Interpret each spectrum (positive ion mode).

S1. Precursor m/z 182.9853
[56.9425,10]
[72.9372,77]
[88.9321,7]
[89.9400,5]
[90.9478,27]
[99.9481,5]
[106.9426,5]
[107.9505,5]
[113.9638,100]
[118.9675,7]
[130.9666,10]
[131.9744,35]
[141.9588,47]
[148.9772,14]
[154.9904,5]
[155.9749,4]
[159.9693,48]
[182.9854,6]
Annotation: Likely inorganic or metal-containing ion.

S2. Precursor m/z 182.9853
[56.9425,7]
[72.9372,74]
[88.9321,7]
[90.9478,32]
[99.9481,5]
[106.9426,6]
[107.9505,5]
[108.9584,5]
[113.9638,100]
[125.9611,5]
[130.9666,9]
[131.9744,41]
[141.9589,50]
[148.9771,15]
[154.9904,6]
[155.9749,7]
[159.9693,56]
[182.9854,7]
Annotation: Likely inorganic or metal-containing ion.

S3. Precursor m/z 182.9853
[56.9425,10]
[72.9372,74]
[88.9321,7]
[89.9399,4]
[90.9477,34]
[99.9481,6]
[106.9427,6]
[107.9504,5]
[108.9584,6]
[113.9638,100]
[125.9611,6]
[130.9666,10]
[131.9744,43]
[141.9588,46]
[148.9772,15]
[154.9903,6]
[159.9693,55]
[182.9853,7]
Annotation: Likely inorganic or metal-containing ion.

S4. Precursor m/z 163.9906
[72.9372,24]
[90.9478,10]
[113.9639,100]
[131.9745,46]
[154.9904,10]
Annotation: Likely inorganic or metal-containing ion.

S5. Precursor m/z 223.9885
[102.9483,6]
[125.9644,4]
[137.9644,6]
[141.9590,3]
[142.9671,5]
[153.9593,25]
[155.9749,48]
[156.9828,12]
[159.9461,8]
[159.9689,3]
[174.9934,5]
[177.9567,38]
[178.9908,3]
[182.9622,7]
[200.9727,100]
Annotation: Likely inorganic or metal-containing ion.

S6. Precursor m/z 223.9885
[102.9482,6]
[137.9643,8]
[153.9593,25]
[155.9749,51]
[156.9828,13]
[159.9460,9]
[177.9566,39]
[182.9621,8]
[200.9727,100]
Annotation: Likely inorganic or metal-containing ion.

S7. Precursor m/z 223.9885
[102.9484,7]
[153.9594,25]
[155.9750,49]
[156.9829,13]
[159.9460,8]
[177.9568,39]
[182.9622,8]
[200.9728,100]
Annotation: Likely inorganic or metal-containing ion.

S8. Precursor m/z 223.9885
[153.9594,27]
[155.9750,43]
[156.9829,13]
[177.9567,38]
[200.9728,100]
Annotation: Likely inorganic or metal-containing ion.

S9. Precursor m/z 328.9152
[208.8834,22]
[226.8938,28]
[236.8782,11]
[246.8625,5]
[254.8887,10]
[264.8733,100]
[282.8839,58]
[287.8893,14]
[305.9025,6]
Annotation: Likely inorganic or metal-containing ion.

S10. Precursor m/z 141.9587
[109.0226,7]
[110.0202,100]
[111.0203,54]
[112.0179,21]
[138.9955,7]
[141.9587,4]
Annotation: Likely inorganic or metal-containing ion. A better scan would help confirm this.

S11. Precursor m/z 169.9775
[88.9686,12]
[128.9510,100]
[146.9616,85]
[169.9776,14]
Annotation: Likely inorganic or metal-containing ion.

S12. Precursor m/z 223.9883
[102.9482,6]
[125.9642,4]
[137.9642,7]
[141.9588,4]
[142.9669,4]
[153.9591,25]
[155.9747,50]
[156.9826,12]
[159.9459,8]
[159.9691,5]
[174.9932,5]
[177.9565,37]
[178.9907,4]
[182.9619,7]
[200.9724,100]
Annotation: Likely inorganic or metal-containing ion.

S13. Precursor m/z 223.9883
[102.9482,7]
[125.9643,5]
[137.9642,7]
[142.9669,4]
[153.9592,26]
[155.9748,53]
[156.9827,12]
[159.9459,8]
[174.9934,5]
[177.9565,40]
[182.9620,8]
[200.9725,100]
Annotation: Likely inorganic or metal-containing ion.

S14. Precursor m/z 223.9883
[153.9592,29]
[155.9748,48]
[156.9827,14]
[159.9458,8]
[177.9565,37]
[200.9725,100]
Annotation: Likely inorganic or metal-containing ion.

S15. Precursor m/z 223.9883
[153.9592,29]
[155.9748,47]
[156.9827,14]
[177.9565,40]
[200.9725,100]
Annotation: Likely inorganic or metal-containing ion.

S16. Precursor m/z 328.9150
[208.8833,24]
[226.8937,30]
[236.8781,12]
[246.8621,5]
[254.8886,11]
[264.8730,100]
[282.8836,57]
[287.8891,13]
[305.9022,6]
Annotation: Likely inorganic or metal-containing ion.

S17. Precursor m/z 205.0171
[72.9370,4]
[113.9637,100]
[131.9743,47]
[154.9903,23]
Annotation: Likely inorganic or metal-containing ion.

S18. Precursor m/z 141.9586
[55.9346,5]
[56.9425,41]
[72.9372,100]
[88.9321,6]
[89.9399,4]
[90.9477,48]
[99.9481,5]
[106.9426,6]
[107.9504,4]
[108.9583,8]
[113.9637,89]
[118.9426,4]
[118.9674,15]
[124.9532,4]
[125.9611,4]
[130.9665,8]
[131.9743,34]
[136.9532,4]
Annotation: Likely inorganic or metal-containing ion.

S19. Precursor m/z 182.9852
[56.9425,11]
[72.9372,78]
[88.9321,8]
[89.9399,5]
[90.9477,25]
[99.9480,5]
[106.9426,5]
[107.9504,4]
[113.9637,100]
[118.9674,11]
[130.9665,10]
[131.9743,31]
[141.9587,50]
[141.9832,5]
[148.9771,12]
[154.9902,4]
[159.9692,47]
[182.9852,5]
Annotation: Likely inorganic or metal-containing ion.

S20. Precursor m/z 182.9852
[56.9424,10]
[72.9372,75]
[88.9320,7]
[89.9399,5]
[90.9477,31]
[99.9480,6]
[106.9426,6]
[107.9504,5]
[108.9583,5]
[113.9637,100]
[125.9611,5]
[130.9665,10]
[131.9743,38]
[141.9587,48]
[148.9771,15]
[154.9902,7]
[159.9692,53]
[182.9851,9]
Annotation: Likely inorganic or metal-containing ion.

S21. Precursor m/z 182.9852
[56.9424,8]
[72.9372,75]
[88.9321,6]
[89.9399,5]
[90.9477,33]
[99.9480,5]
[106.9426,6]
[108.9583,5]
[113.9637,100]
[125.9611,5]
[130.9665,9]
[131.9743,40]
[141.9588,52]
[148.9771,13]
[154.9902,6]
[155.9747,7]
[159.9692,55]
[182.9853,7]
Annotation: Likely inorganic or metal-containing ion.

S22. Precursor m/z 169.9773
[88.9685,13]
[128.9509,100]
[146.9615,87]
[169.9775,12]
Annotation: Likely inorganic or metal-containing ion.

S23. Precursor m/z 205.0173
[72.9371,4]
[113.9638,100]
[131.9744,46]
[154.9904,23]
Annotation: Likely inorganic or metal-containing ion.

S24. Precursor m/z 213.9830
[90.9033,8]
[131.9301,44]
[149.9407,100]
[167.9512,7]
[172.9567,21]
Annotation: Likely inorganic or metal-containing ion.

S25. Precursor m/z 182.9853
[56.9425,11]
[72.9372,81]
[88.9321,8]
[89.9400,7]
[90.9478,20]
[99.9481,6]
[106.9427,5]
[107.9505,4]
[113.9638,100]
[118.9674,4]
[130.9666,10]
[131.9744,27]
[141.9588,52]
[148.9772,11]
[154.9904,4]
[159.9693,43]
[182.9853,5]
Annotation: Likely inorganic or metal-containing ion.
